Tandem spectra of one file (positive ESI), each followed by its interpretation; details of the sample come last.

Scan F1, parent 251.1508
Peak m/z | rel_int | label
86.0955 | 87 | C5H12N+
98.0588 | 114 | 
110.0713 | 999 | C5H8N3+
120.0799 | 99 | C8H10N+
125.0709 | 247 | C6H9N2O+
136.0623 | 215 | C7H8N2O+•
167.1172 | 206 | C9H15N2O+
178.1343 | 257 | C10H16N3+
195.1127 | 937 | C10H15N2O2+
251.1504 | 170 | C12H19N4O2+ (precursor)
Annotation: Likely formula C12H18N4O2 ([M+H]+, ion C12H19N4O2+). tR 1.0 min.
Structure candidates for C12H18N4O2 [M+H]+, most likely first: 0.37 Cyclo(histidyl-leucyl), CC(C)CC1NC(=O)C(Cc2cnc[nH]2)NC1=O | 0.63 none of these

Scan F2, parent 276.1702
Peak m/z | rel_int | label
84.0807 | 98 | C5H10N+
91.0532 | 136 | C7H7+
120.0809 | 999 | C8H10N+
121.0855 | 55 | 
132.0660 | 461 | 
132.0972 | 62 | 
175.0870 | 149 | C10H11N2O+
214.1274 | 79 | 
231.1485 | 206 | C14H19N2O+
259.1455 | 195 | 
Annotation: Best ion formula, uncertain: C15H22N3O2+. tR 1.5 min.
Structure candidates for C15H21N3O2 [M+H]+, most likely first: 0.39 3-(4-aminobutyl)-6-benzylpiperazine-2,5-dione, NCCCCC1NC(=O)C(Cc2ccccc2)NC1=O | 0.04 1-(2-amino-2-phenylpropanoyl)piperidine-2-carboxamide, CC(N)(C(=O)N1CCCCC1C(N)=O)c1ccccc1 | 0.57 none of these

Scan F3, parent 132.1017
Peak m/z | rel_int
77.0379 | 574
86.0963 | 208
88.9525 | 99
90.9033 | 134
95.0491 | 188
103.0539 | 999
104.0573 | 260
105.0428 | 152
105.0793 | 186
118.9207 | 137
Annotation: Best ion formula, uncertain: C6H14NO2+. Some main peaks are unassigned, so the spectrum may be mixed. tR 1.2 min.

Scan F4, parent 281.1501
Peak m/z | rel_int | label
84.0808 | 71 | C5H10N+
103.0545 | 139 | C8H7+
116.0723 | 104 | 
120.0803 | 999 | C8H10N+
121.0838 | 134 | 
132.0660 | 625 | C5H10NO3+
136.0757 | 159 | C8H10NO+
156.0779 | 72 | 
165.0567 | 116 | C12H7N+•
234.1127 | 129 | C13H16NO3+
Annotation: Likely formula C14H20N2O4 ([M+H]+, ion C14H21N2O4+). tR 1.4 min.

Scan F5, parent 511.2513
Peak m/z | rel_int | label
127.0861 | 447 | C6H11N2O+
155.0809 | 999 | C7H11N2O2+
164.1155 | 228 | 
171.0750 | 445 | C5H9N5O2+•
187.1086 | 477 | 
200.1281 | 330 | C10H18NO3+
244.1284 | 400 | C10H18N3O4+
325.1484 | 449 | C14H21N4O5+
332.1712 | 236 | 
511.2499 | 356 | C22H35N6O8+ (precursor)
Annotation: Best ion formula, uncertain: C22H35N6O8+. tR 1.2 min.
Structure candidates for C22H34N6O8 [M+H]+, most likely first: 0.22 CC(NC(=O)C1CCCN1C(=O)CNC(=O)C1CC(O)CN1C(=O)C1CCCN1C(=O)CN)C(=O)O | 0.78 none of these

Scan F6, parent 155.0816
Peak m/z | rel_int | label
82.0646 | 722 | C5H8N+
83.0699 | 53 | 
85.0395 | 148 | C3H5N2O+
98.0602 | 98 | C5H8NO+
99.0923 | 130 | C5H11N2+
110.0619 | 63 | 
112.0768 | 26 | 
127.0866 | 427 | C6H11N2O+
153.0632 | 37 | 
155.0817 | 999 | C7H11N2O2+ (precursor)
Annotation: Likely Cyclo-prolylglycine, O=C1NCC(=O)N2CCCC12 or a close isomer (C7H10N2O2, [M+H]+). tR 1.0 min.
Structure candidates for C7H10N2O2 [M+H]+, most likely first: 0.81 Cyclo-prolylglycine, O=C1NCC(=O)N2CCCC12 | 0.08 3-prop-2-enylpiperazine-2,5-dione, C=CCC1NC(=O)CNC1=O | 0.11 none of these

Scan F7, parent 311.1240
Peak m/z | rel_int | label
84.0442 | 480 | C4H6NO+
102.0540 | 93 | C4H8NO2+
123.0449 | 159 | 
136.0752 | 999 | C8H10NO+
137.0807 | 103 | 
147.0439 | 162 | C9H7O2+
165.0538 | 275 | C9H9O3+
182.0813 | 247 | C9H12NO3+
202.0885 | 90 | 
213.1242 | 239 | C10H17N2O3+
Annotation: Likely Glutamyltyrosine, NC(CCC(=O)NC(Cc1ccc(O)cc1)C(=O)O)C(=O)O or a close isomer (C14H18N2O6, [M+H]+). tR 1.1 min.
Structure candidates for C14H18N2O6 [M+H]+, most likely first: 0.23 alpha-Glutamyl-Tyrosine, NC(CCC(=O)O)C(=O)NC(Cc1ccc(O)cc1)C(=O)O | 0.21 Glutamyltyrosine, NC(CCC(=O)NC(Cc1ccc(O)cc1)C(=O)O)C(=O)O | 0.08 tyrosylglutamic acid, NC(Cc1ccc(O)cc1)C(=O)NC(CCC(=O)O)C(=O)O | 0.48 none of these

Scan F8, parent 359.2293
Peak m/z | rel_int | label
84.0447 | 188 | C4H6NO+
84.0819 | 205 | 
86.0957 | 999 | C5H12N+
102.0550 | 159 | C4H8NO2+
129.0653 | 273 | C5H9N2O2+
143.1183 | 148 | C7H15N2O+
185.1651 | 789 | C10H21N2O+
201.1243 | 104 | 
213.1583 | 353 | C11H21N2O2+
229.1211 | 195 | 
Annotation: Best ion formula, uncertain: C16H31N4O5+. tR 1.1 min.
Structure candidates for C16H30N4O5 [M+H]+, most likely first: 0.22 Leu-Val-Gln, CC(C)CC(N)C(=O)NC(C(=O)NC(CCC(N)=O)C(=O)O)C(C)C | 0.09 Val-Ile-Gln, CCC(C)C(NC(=O)C(N)C(C)C)C(=O)NC(CCC(N)=O)C(=O)O | 0.04 Ile-Val-Gln, CCC(C)C(N)C(=O)NC(C(=O)NC(CCC(N)=O)C(=O)O)C(C)C | 0.65 none of these

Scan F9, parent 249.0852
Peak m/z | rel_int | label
86.0962 | 635 | C5H12N+
88.0396 | 263 | C3H6NO2+
104.0530 | 371 | 
110.0715 | 151 | 
113.1060 | 162 | 
116.0707 | 999 | C5H10NO2+
141.1007 | 263 | 
182.0815 | 266 | C9H12NO3+
199.1086 | 165 | 
201.1241 | 138 | 
Annotation: Likely formula C10H14N2O4 ([M+Na]+, ion C10H14N2NaO4+). This scan alone may not settle the call. tR 1.5 min.
Structure candidates for C10H14N2O4 [M+Na]+, most likely first: 0.28 Carbidopa, CC(Cc1ccc(O)c(O)c1)(NN)C(=O)O | 0.08 Porphobilinogen, NCc1[nH]cc(CCC(=O)O)c1CC(=O)O | 0.64 none of these

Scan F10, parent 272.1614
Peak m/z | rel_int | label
84.0439 | 145 | C4H6NO+
116.0708 | 206 | C5H10NO2+
127.0857 | 999 | C6H11N2O+
133.0328 | 164 | 
152.0831 | 167 | C9H12O2+•
155.0821 | 187 | C7H11N2O2+
164.0820 | 148 | C10H12O2+•
215.1409 | 347 | 
224.1057 | 131 | 
270.3171 | 198 | 
Annotation: Ion formula C12H22N3O4+; adduct and structure open. This scan alone may not settle the call. tR 1.1 min.
Structure candidates for C12H21N3O4 [M+H]+, most likely first: 0.20 Gly-Pro-Val, CC(C)C(NC(=O)C1CCCN1C(=O)CN)C(=O)O | 0.80 none of these

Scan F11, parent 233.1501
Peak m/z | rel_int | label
84.0452 | 143 | C4H6NO+
86.0958 | 999 | C5H12N+
87.0989 | 83 | 
110.0720 | 136 | 
112.0692 | 65 | 
120.0798 | 68 | C8H10N+
132.1020 | 207 | C6H14NO2+
142.1232 | 123 | C8H16NO+
187.1440 | 127 | C9H19N2O2+
207.0975 | 72 | 
Annotation: Likely formula C10H20N2O4 ([M+H]+, ion C10H21N2O4+). tR 1.2 min.

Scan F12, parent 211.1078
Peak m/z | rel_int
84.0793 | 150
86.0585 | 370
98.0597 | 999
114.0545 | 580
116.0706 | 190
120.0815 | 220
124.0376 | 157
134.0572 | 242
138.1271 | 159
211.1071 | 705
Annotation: Likely formula C10H14N2O3 ([M+H]+, ion C10H15N2O3+). tR 1.2 min.

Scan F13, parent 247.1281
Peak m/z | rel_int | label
84.0823 | 155 | 
86.0953 | 999 | C5H12N+
88.0398 | 659 | C3H6NO2+
104.0525 | 306 | 
110.0243 | 502 | C5H4NO2+
113.1065 | 329 | C6H13N2+
116.0701 | 232 | C5H10NO2+
132.1022 | 381 | C6H14NO2+
141.1022 | 355 | C7H13N2O+
166.0867 | 192 | C9H12NO2+
Annotation: [M+H]+ of C10H18N2O5; a weak lead is aspartylleucine, CC(C)CC(NC(=O)C(N)CC(=O)O)C(=O)O or something close to it. tR 1.3 min.
Structure candidates for C10H18N2O5 [M+H]+, most likely first: 0.23 aspartylleucine, CC(C)CC(NC(=O)C(N)CC(=O)O)C(=O)O | 0.04 Asp-Ile, CCC(C)C(NC(=O)C(N)CC(=O)O)C(=O)O | 0.03 beta-Aspartylleucine, CC(C)CC(NC(=O)CC(N)C(=O)O)C(=O)O | 0.70 none of these

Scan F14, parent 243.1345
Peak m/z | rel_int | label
84.0437 | 891 | C4H6NO+
84.0802 | 304 | C5H10N+
86.0957 | 999 | C5H12N+
112.0756 | 177 | C6H10NO+
113.1071 | 307 | C6H13N2+
132.1027 | 127 | 
141.1024 | 421 | C7H13N2O+
152.1441 | 182 | 
197.1656 | 182 | 
225.1607 | 326 | 
Annotation: Likely formula C11H18N2O4 ([M+H]+, ion C11H19N2O4+). tR 1.5 min.

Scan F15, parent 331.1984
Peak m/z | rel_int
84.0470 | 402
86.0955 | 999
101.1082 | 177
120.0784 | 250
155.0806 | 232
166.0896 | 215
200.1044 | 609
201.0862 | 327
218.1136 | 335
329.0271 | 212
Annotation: Ion formula C14H27N4O5+; adduct and structure open. This scan alone may not settle the call. tR 1.4 min.

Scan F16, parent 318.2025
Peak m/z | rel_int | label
84.0438 | 72 | C4H6NO+
85.0791 | 62 | 
86.0962 | 999 | C5H12N+
143.1178 | 123 | C7H15N2O+
144.0826 | 81 | 
167.0263 | 60 | 
173.1264 | 157 | 
185.1646 | 243 | C10H21N2O+
219.1409 | 112 | 
272.0702 | 59 | 
Annotation: Likely formula C14H27N3O5 ([M+H]+, ion C14H28N3O5+). tR 1.3 min.
Structure candidates for C14H27N3O5 [M+H]+, most likely first: 0.15 Ile-Ser-Val, CCC(C)C(N)C(=O)NC(CO)C(=O)NC(C(=O)O)C(C)C | 0.09 Val-Ile-Ser, CCC(C)C(NC(=O)C(N)C(C)C)C(=O)NC(CO)C(=O)O | 0.08 Leu-Val-Ser, CC(C)CC(N)C(=O)NC(C(=O)NC(CO)C(=O)O)C(C)C | 0.06 Ile-Val-Ser, CCC(C)C(N)C(=O)NC(C(=O)NC(CO)C(=O)O)C(C)C | 0.06 Val-Leu-Ser, CC(C)CC(NC(=O)C(N)C(C)C)C(=O)NC(CO)C(=O)O | 0.56 none of these

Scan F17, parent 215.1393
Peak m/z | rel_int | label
84.0795 | 80 | 
116.0707 | 999 | C5H10NO2+
125.0699 | 128 | C6H9N2O+
127.0856 | 122 | C6H11N2O+
151.0530 | 77 | 
155.0808 | 236 | C7H11N2O2+
167.0270 | 51 | 
167.1005 | 72 | 
172.1353 | 81 | 
185.1272 | 51 | C9H17N2O2+
Annotation: Likely formula C10H18N2O3 ([M+H]+, ion C10H19N2O3+). tR 1.0 min.

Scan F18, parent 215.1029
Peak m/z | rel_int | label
84.9580 | 98 | 
85.0402 | 369 | C3H5N2O+
88.0380 | 118 | 
99.0912 | 464 | C5H11N2+
100.0940 | 108 | 
116.0694 | 999 | C5H10NO2+
118.0723 | 118 | 
127.0846 | 736 | 
167.0302 | 194 | 
170.0290 | 101 | 
Annotation: Likely formula C9H14N2O4 ([M+H]+, ion C9H15N2O4+). This scan alone may not settle the call. tR 1.4 min.

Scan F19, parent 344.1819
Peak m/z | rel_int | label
84.0437 | 325 | C4H6NO+
84.0774 | 185 | 
86.0972 | 206 | C5H12N+
116.0709 | 999 | C5H10NO2+
181.0961 | 266 | C9H13N2O2+
186.1136 | 719 | 
201.1238 | 954 | C9H17N2O3+
209.0911 | 338 | C10H13N2O3+
227.1029 | 451 | C10H15N2O4+
229.1231 | 187 | 
Annotation: Likely formula C15H25N3O6 ([M+H]+, ion C15H26N3O6+). tR 1.4 min.
Structure candidates for C15H25N3O6 [M+H]+, most likely first: 0.07 Glu-Val-Pro, CC(C)C(NC(=O)C(N)CCC(=O)O)C(=O)N1CCCC1C(=O)O | 0.07 Asp-Leu-Pro, CC(C)CC(NC(=O)C(N)CC(=O)O)C(=O)N1CCCC1C(=O)O | 0.06 Asp-Ile-Pro, CCC(C)C(NC(=O)C(N)CC(=O)O)C(=O)N1CCCC1C(=O)O | 0.80 none of these

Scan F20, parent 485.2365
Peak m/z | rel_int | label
116.0677 | 125 | 
127.0867 | 176 | C6H11N2O+
129.0653 | 126 | C5H9N2O2+
155.0855 | 110 | C12H11+
187.1100 | 106 | C11H13N3+•
260.1244 | 999 | C10H18N3O5+
261.1295 | 172 | 
286.1433 | 142 | C17H20NO3+
357.1758 | 693 | C15H25N4O6+
358.1786 | 293 | 
Annotation: Best ion formula, uncertain: C20H33N6O8+. This scan alone may not settle the call. tR 1.2 min.

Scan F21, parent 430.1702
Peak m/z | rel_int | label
86.0961 | 176 | C5H12N+
120.0808 | 240 | C8H10N+
127.0962 | 205 | 
132.1017 | 527 | C6H14NO2+
166.0961 | 199 | 
189.1241 | 689 | 
234.1127 | 773 | C13H16NO3+
262.1058 | 263 | C14H16NO4+
280.1163 | 999 | C14H18NO5+
281.1278 | 197 | 
Annotation: Likely formula C19H27NO10 ([M+H]+, ion C19H28NO10+). This scan alone may not settle the call. tR 1.3 min.

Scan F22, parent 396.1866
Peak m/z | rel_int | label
86.0960 | 88 | C5H12N+
131.0574 | 141 | 
182.1180 | 147 | C10H16NO2+
200.1285 | 934 | C10H18NO3+
210.1132 | 87 | C11H16NO3+
218.1386 | 213 | C10H20NO4+
228.1243 | 250 | 
246.1336 | 999 | C11H20NO5+
247.1381 | 152 | 
332.1707 | 119 | C15H26NO7+
Annotation: Likely formula C16H29NO10 ([M+H]+, ion C16H30NO10+). tR 0.9 min.

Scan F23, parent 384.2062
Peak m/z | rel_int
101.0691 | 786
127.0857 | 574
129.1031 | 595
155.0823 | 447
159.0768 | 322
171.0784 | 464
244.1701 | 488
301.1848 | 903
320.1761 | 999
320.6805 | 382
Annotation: Unknown. tR 1.1 min.

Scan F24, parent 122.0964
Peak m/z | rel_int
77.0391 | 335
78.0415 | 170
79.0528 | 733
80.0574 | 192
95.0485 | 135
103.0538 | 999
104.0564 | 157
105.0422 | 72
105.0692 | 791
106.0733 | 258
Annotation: Best ion formula, uncertain: C8H12N+. This scan alone may not settle the call. Some main peaks are unassigned, so the spectrum may be mixed. tR 1.4 min.

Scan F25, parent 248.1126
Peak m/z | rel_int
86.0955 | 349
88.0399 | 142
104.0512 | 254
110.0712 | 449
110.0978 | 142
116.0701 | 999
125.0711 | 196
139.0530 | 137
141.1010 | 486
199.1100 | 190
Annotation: Precursor loses C5H8O4 to 116.0701. By mass alone: 125.0711 C6H9N2O+, 116.0701 C5H10NO2+, 88.0399 C3H6NO2+, 86.0955 C5H12N+. tR 1.4 min.

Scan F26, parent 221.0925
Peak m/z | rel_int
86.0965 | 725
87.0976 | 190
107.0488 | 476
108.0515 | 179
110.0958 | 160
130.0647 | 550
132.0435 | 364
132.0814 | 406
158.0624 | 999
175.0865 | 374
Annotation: Best ion formula, uncertain: C11H13N2O3+. tR 1.3 min.

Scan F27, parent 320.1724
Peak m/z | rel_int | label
98.0606 | 181 | C5H8NO+
120.0814 | 127 | C8H10N+
152.0154 | 153 | 
200.1280 | 325 | C10H18NO3+
216.1019 | 170 | C13H14NO2+
229.9963 | 133 | 
233.1288 | 352 | C13H17N2O2+
261.1241 | 999 | C14H17N2O3+
262.1255 | 141 | 
320.1707 | 172 | C15H22N5O3+ (precursor)
Annotation: [M+H]+ of C15H21N5O3; a weak lead is N=C(N)NCCCC1NC(=O)C(Cc2ccc(O)cc2)NC1=O or something close to it. tR 1.0 min.
Structure candidates for C15H21N5O3 [M+H]+, most likely first: 0.60 N=C(N)NCCCC1NC(=O)C(Cc2ccc(O)cc2)NC1=O | 0.40 none of these

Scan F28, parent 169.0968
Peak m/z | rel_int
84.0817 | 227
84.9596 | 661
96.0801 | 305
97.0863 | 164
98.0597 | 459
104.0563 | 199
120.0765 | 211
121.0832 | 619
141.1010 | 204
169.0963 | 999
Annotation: Best ion formula, uncertain: C8H13N2O2+. tR 1.3 min.

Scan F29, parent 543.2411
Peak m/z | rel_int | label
86.0594 | 145 | C4H8NO+
155.0798 | 272 | C5H9N5O+•
171.0763 | 382 | C7H11N2O3+
187.1069 | 999 | C8H15N2O3+
226.1181 | 207 | C10H16N3O3+
244.1313 | 217 | 
318.1325 | 659 | C17H20NO5+
319.1320 | 199 | 
357.1770 | 439 | 
415.1852 | 692 | 
Annotation: Likely formula C22H34N6O10 ([M+H]+, ion C22H35N6O10+). This scan alone may not settle the call. tR 1.0 min.

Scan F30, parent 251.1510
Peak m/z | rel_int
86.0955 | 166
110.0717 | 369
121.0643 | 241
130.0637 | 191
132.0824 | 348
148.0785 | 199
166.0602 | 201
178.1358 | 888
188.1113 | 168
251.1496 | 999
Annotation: Best ion formula, uncertain: C12H19N4O2+. This scan alone may not settle the call. tR 1.4 min.

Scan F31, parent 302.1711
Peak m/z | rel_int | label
86.0589 | 302 | C4H8NO+
86.0963 | 401 | C5H12N+
87.0978 | 107 | 
114.0545 | 85 | C5H8NO2+
116.0700 | 207 | C5H10NO2+
132.0659 | 999 | C5H10NO3+
143.1170 | 809 | C7H15N2O+
156.0532 | 87 | 
159.1127 | 329 | C7H15N2O2+
189.0884 | 110 | C10H11N3O+•
Annotation: Best ion formula, uncertain: C13H24N3O5+. Class: Carboxylic acids and derivatives. tR 1.4 min.
Structure candidates for C13H23N3O5 [M+H]+, most likely first: 0.13 CC(C)CC(NC(=O)CN)C(=O)N1CC(O)CC1C(=O)O | 0.04 CC(C)CC(N)C(=O)NCC(=O)N1CC(O)CC1C(=O)O (in silico) | 0.83 none of these

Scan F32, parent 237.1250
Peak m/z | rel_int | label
98.0945 | 43 | 
103.0528 | 140 | 
120.0805 | 999 | C8H10N+
121.0840 | 102 | 
136.9076 | 39 | 
165.9793 | 53 | 
177.0593 | 34 | 
187.0946 | 53 | 
188.9242 | 51 | 
192.0086 | 36 | 
Annotation: Likely formula C12H16N2O3 ([M+H]+, ion C12H17N2O3+). Class: Carboxylic acids and derivatives. This scan alone may not settle the call. tR 1.4 min.

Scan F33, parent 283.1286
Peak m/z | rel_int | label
85.0279 | 158 | C4H5O2+
116.0724 | 106 | 
119.0503 | 137 | 
120.0809 | 464 | C8H10N+
123.0431 | 241 | C7H7O2+
127.0854 | 109 | C6H11N2O+
136.0755 | 783 | C8H10NO+
152.0574 | 999 | C7H8N2O2+•
153.0421 | 286 | C7H7NO3+•
165.0540 | 492 | C9H9O3+
Annotation: [M+H]+ of C13H18N2O5; a weak lead is Thr-Tyr, CC(O)C(N)C(=O)NC(Cc1ccc(O)cc1)C(=O)O or something close to it. Class: Carboxylic acids and derivatives. tR 1.1 min.
Structure candidates for C13H18N2O5 [M+H]+, most likely first: 0.40 Thr-Tyr, CC(O)C(N)C(=O)NC(Cc1ccc(O)cc1)C(=O)O | 0.60 none of these

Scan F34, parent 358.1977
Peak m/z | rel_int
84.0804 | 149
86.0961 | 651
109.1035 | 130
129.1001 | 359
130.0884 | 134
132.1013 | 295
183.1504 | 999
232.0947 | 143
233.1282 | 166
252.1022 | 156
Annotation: Best ion formula, uncertain: C16H28N3O6+. tR 1.4 min.

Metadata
Species: Treponema denticola
Instrument: maXis
Sample metadata: medium: fecal culture medium with bile salts; time: 72 h anaerobic incubation; strain: Treponema denticola AL_2; extract: methanol; method: polar C18 reverse phase, positive ESI, maXis Q-ToF; material: bacterial culture
Data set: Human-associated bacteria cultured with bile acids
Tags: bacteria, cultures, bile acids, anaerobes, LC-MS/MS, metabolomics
